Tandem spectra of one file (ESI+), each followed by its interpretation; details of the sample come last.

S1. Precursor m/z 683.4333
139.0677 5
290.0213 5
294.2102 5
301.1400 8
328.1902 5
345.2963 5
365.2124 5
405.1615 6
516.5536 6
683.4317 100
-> Ion formula probably C35H64NaO11+. This ion alone may not settle the call. RT 2.6 min.

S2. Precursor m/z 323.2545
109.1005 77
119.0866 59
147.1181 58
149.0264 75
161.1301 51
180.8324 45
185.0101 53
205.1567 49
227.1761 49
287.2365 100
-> Ion formula probably C20H35O3+. This scan alone may not settle the call. Some main peaks are unassigned, so the spectrum may be mixed. RT 2.6 min.

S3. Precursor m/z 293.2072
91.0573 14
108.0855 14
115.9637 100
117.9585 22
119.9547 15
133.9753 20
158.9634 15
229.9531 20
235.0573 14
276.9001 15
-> Ion formula probably C16H30NaO3+. This ion alone may not settle the call. Some main peaks are unassigned, so the spectrum may be mixed. RT 2.4 min.

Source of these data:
Source: Homo sapiens
Acquired on: maXis
Study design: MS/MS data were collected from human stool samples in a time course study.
Sample: material: stool; method: maXis instrument, MS/MS
Dataset: Human Stool Study from Human Stool
Accession: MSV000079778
